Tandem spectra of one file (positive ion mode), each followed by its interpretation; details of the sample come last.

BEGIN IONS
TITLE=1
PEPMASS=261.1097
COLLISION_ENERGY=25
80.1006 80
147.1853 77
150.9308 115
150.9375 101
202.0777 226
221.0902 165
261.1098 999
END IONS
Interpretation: The ion is C13H18NaO4+. This ion alone may not settle the call. Eluted at 16.9 min.

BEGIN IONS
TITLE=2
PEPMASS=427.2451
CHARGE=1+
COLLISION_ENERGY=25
71.0857 81 C5H11+
77.0863 12
85.1013 94 C6H13+
101.0597 62 C5H9O2+
106.9898 11
111.0441 118 C6H7O2+
115.9900 12
117.0094 13
129.0547 217 C6H9O3+
147.0652 104 C6H11O4+
149.0448 33 C5H9O5+
167.0555 67
202.0777 27
202.1969 12
225.0451 10
225.7399 13
269.2111 129 C16H29O3+ (C8H7NaO2 lost)
287.2220 41 C16H31O4+ (C8H5NaO lost)
418.7711 12
427.2452 999 C24H36NaO5+ precursor
END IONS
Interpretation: [M+Na]+ of C24H36O5; a weak lead is 3a-7,12-diketo-cholanic-acid, CC(CCC(=O)O)C1CCC2C3C(=O)CC4CC(O)CCC4(C)C3CC(=O)C12C or something close to it. Class: Steroids and steroid derivatives. This ion alone may not settle the call. Eluted at 17.0 min.

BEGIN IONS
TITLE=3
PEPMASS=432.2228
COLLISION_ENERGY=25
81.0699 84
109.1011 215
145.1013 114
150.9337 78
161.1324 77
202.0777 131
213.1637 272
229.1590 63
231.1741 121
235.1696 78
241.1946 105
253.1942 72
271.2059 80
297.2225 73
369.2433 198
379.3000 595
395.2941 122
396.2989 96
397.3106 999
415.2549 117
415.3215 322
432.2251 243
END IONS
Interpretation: Small ions: 161.1324 C12H17+, 145.1013 C11H13+, 109.1011 C8H13+, 81.0699 C6H9+. Formula: undetermined. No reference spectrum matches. Eluted at 17.0 min.

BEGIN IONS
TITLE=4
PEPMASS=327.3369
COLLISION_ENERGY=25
72.0809 249 C4H10N+
89.0598 48
98.9841 384
127.0736 33
174.9922 124
202.0777 86
216.8235 35
251.0007 41
310.3104 830 C20H40NO+ (NH3 lost)
311.3140 128
327.3369 999 C20H43N2O+ precursor
END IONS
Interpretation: Tentative composition C20H43N2O+. This spectrum alone may not be enough to confirm it. Eluted at 17.0 min.
Candidates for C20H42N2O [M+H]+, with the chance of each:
- N-[3-(methylamino)propyl]hexadecanamide, CCCCCCCCCCCCCCCC(=O)NCCCNC 0.29
- not listed 0.71

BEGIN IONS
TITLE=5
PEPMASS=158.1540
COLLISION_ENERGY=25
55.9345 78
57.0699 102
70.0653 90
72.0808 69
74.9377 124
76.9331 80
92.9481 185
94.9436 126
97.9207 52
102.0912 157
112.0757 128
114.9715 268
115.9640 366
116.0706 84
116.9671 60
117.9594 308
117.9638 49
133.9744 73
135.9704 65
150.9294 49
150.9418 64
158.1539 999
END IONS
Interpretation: Tentative composition C9H20NO+. This spectrum alone may not be enough to confirm it. Some main peaks are unassigned, so the spectrum may be mixed. Eluted at 17.1 min.

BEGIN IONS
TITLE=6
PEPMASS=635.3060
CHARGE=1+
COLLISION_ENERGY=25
180.1018 92 C10H14NO2+
303.1703 133 C17H23N2O3+
345.1445 999 C18H21N2O5+
346.1480 150
510.2224 154 C27H32N3O7+ (C7H11NO lost)
511.2263 61
635.3052 120 C34H43N4O8+ precursor
END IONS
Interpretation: C34H43N4O8+; most likely C34H42N4O8 as [M+H]+. No structure assigned. Class: Tetrapyrroles and derivatives. Eluted at 17.2 min.

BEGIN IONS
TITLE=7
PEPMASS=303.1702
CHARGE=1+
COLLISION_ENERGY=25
62.0481 52
124.0758 165 C7H10NO+ (C10H13NO2 lost)
139.0958 63
150.9243 56
150.9357 70
180.1017 999 C10H14NO2+ (C7H9NO lost)
202.0777 167
END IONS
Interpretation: Tentative composition C17H23N2O3+. Eluted at 17.2 min.

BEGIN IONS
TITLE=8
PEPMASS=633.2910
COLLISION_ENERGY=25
87.8745 56
105.0784 53
150.9330 77
202.0777 145
216.0231 53
236.9472 94
283.6943 57
299.1385 116 C17H19N2O3+
343.1301 86
345.1449 115 C18H21N2O5+
383.1594 107 C21H23N2O5+
413.1990 62
450.2037 223
465.2262 172 C28H33O6+ (C6H8N4O2 lost)
495.2549 74
508.2086 748 C27H30N3O7+ (C7H11NO lost)
508.2442 58 C28H34N3O6+ (C6H7NO2 lost)
509.1707 122
509.2156 738
510.2243 902 C27H32N3O7+ (C7H9NO lost)
511.2237 56 C31H31N2O5+ (C3H10N2O3 lost)
633.2926 999 C34H41N4O8+ precursor
END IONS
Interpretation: Tentative composition C34H41N4O8+. Eluted at 17.2 min.

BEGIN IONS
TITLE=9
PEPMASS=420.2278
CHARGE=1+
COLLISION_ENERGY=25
130.0652 157 C9H8N+
149.0232 77 C8H5O3+
166.0862 258 C9H12NO2+
180.1020 85 C10H14NO2+
291.1705 178 C16H23N2O3+ (C9H7N lost)
295.1441 999 C18H19N2O2+ (C7H11NO lost)
296.1474 144
303.1702 98 C17H23N2O3+ (C8H7N lost)
END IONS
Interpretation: Tentative composition C25H30N3O3+. Eluted at 17.2 min.

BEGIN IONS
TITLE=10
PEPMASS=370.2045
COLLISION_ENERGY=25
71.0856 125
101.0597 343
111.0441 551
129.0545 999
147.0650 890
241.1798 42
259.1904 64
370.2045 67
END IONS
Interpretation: Reads as magnesium adduct ion (MgC15H33NO6Na+). Eluted at 17.3 min.

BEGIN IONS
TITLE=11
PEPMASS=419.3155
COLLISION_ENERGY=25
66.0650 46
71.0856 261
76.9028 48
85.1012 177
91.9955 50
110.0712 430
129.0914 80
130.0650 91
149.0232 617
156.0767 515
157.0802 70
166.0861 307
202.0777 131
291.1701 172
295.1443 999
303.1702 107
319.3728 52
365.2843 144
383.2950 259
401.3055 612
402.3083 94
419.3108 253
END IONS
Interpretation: Tentative composition C26H43O4+. This ion alone may not settle the call. Eluted at 17.3 min.

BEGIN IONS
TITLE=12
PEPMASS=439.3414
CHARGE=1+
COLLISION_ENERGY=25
94.8948 69
129.0909 177 C7H13O2+
150.9330 76
150.9432 76
158.1435 56
181.0472 65
202.0777 189
212.7669 62
222.9022 66
228.0851 58
253.1951 77
285.7207 66
349.2900 134 C26H37+ (H10O5 lost)
367.3011 92
385.3106 999 C26H41O2+ (3 H2O lost)
386.3143 205
403.3206 234 C26H43O3+ (2 H2O lost)
406.0215 67
434.7569 62
END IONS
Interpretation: Tentative composition C26H47O5+. This ion alone may not settle the call. Eluted at 17.3 min.

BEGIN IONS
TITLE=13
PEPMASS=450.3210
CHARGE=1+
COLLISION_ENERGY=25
81.1150 85
150.9263 114
150.9391 111
154.1289 87
175.1482 116 C13H19+
197.1555 99
201.1647 119 C15H21+
202.0777 240
273.7592 88
321.2581 114 C24H33+ (C2H11NO5 lost)
327.9253 91
339.2690 149 C24H35O+ (C2H9NO4 lost)
355.2638 175 C24H35O2+ (C2H9NO3 lost)
373.2739 114 C24H37O3+ (C2H7NO2 lost)
414.3015 999 C26H40NO3+ (2 H2O lost)
415.3022 230
432.3125 129
END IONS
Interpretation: C26H44NO5+; most likely C26H43NO5 as [M+H]+. No structure assigned. Class: Steroids and steroid derivatives. Eluted at 17.3 min.
Candidates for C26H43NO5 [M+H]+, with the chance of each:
- glycodeoxycholic acid, CC(CCC(=O)NCC(=O)O)C1CCC2C3CCC4CC(O)CCC4(C)C3CC(O)C12C 0.30
- Glycohyodeoxycholic acid, CC(CCC(=O)NCC(=O)O)C1CCC2C3CC(O)C4CC(O)CCC4(C)C3CCC12C 0.05
- not listed 0.65

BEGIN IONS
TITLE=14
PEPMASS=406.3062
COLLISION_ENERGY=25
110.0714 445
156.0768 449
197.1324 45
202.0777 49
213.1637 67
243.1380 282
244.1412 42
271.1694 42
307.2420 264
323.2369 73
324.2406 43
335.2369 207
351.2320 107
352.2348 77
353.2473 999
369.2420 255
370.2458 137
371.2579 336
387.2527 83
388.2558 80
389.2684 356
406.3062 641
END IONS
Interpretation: Ranked ion formulas (unconfirmed): C23H40N3O3+ 0.89. If right, neutral C23H39N3O3, [M+H]+. Under C23H40N3O3+: assigned ions: 213.1637 C16H21+, 197.1324 C15H17+, 156.0768 C6H10N3O2+, 110.0714 C5H8N3+. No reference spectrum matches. Eluted at 17.5 min.

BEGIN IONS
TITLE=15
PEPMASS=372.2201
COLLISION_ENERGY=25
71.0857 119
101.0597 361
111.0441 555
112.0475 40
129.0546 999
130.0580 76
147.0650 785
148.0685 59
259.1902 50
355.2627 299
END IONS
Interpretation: Ranked ion formulas (unconfirmed): C19H34NO4S+ 0.76. If right, neutral C19H33NO4S, [M+H]+. Under C19H34NO4S+: fragment formulas: 259.1902 C14H27O4+, 147.0650 C6H11O4+, 129.0546 C6H9O3+, 111.0441 C6H7O2+, 101.0597 C5H9O2+, 71.0857 C5H11+. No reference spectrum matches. The spectrum may be mixed. Eluted at 17.6 min.

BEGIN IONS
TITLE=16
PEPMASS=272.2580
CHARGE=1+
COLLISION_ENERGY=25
57.0700 33 C4H9+
58.0653 68 C3H8N+
71.0856 20 C5H11+
85.1013 12 C6H13+ (C10H21NO2 lost)
104.0706 166 C4H10NO2+ (C12H24 lost)
272.2582 999 C16H34NO2+ precursor
END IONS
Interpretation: [M+H]+ of C16H33NO2; probably 2-(Dodecyldimethylammonio)acetate, CCCCCCCCCCCC[N+](C)(C)CC(=O)[O-] or a near isomer. Class: Carboxylic acids and derivatives. Eluted at 17.6 min.
Candidates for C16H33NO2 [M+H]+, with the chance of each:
- 2-(Dodecyldimethylammonio)acetate, CCCCCCCCCCCC[N+](C)(C)CC(=O)[O-] 0.82
- not listed 0.18

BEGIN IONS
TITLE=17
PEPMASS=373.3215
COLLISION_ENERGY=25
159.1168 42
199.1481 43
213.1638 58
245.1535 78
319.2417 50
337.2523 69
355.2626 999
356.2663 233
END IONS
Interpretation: Tentative composition C22H43O4+. The selected precursor is its M+2 isotope peak. The spectrum may be mixed. Eluted at 17.7 min.

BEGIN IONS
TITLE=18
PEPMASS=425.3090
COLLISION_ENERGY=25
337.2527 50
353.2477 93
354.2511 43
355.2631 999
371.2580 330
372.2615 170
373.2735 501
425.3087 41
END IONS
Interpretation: The ion is C24H42NO5+. The selected precursor is its M+1 isotope peak. The spectrum may be mixed. Eluted at 17.7 min.

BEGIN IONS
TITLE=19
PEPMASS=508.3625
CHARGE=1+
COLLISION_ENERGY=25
118.0862 305 C5H12NO2+
202.0777 115
209.1326 76 C16H17+
227.1433 86 C16H19O+
319.2424 140
337.2531 445
338.2564 125
355.2631 119
408.1760 64
409.1830 160
426.1860 141
444.1962 72
445.2013 61
454.3323 999 C29H44NO3+ (3 H2O lost)
455.3354 322
462.2087 135
463.2141 151
472.3072 68
472.3434 428 C29H46NO4+ (2 H2O lost)
473.3460 109
490.3542 210 C29H48NO5+ (H2O lost)
508.3635 124 C29H50NO6+ precursor
END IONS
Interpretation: C29H50NO6+; most likely C29H49NO6 as [M+H]+. No structure assigned. Eluted at 17.8 min.
Candidates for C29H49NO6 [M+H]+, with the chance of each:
- Val-CA, CC(C)C(NC(=O)CCC(C)C1CCC2C3C(O)CC4CC(O)CCC4(C)C3CC(O)C12C)C(=O)O 0.07
- CC(CCC(=O)NCCCCC(=O)O)C1CCC2C3C(O)C(O)C4CC(O)CCC4(C)C3CCC12C (in silico) 0.04
- CC(C)OC(=O)CNC(=O)CCC(C)C1CCC2C3C(O)CC4CC(O)CCC4(C)C3CC(O)C12C 0.04
- CCOC(=O)CN(C)C(=O)CCC(C)C1CCC2C3C(O)C(O)C4CC(O)CCC4(C)C3CCC12C 0.03
- not listed 0.82

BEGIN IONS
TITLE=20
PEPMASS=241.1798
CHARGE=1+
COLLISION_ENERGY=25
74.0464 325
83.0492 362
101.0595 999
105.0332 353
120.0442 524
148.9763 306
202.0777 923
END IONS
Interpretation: The ion is C14H25O3+. This ion alone may not settle the call. Some main peaks are unassigned, so the spectrum may be mixed. Eluted at 17.9 min.

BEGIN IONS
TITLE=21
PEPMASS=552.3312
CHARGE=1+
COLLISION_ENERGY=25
94.8740 49
96.0704 43
120.0806 212 C8H10N+
166.0861 330 C9H12NO2+
180.0454 45
180.0546 44
202.0777 140
232.8161 45
240.8524 44
241.1995 59
243.1383 145 C16H19O2+
323.2379 76 C23H31O+
324.2461 46
333.2213 55 C24H29O+
346.7784 48
351.2319 203 C24H31O2+
369.2432 362 C24H33O3+ (C9H13NO3 lost)
370.2454 90
376.3804 56
506.3268 92 C32H44NO4+ (CH2O2 lost)
534.3212 125 C33H44NO5+ (H2O lost)
552.3332 999 C33H46NO6+ precursor
END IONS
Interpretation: Tentative composition C33H46NO6+. Class: Steroids and steroid derivatives. Eluted at 17.9 min.

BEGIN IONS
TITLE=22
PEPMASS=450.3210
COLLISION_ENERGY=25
76.0396 77 C2H6NO2+
85.0285 80 C4H5O2+
95.0854 64 C7H11+
109.1011 137 C8H13+
126.1168 57
145.1010 65 C11H13+
150.9520 70
153.0405 88
158.0811 85 C7H12NO3+
161.1318 67 C12H17+
175.1476 81 C13H19+
201.1639 99 C15H21+
202.0777 157
202.0945 68
215.1791 65 C16H23+
321.2590 61
339.2684 160 C24H35O+ (C2H9NO4 lost)
379.2994 162
397.3102 567
414.3008 999 C26H40NO3+ (2 H2O lost)
415.3227 216
432.3116 210 C26H42NO4+ (H2O lost)
END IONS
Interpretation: [M+H]+ of C26H43NO5; a weak lead is glycodeoxycholic acid, CC(CCC(=O)NCC(=O)O)C1CCC2C3CCC4CC(O)CCC4(C)C3CC(O)C12C or something close to it. Class: Steroids and steroid derivatives. Eluted at 18.0 min.
Candidates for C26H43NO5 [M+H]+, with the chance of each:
- glycodeoxycholic acid, CC(CCC(=O)NCC(=O)O)C1CCC2C3CCC4CC(O)CCC4(C)C3CC(O)C12C 0.34
- not listed 0.66

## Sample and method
Source: Homo sapiens
Instrument: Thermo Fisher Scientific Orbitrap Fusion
Run details: clinical group: maternal vitamin D sufficient (25-D >45 ng/mL); extract: methanol; material: infant stool; vitamin d status: High; chromatography: Reversed phase; Phenomenex Luna C18 (100 mm x 1 mm, 3-micron, 100 angstrom Pore); sample source: Infant Stool MS Ionization
Dataset: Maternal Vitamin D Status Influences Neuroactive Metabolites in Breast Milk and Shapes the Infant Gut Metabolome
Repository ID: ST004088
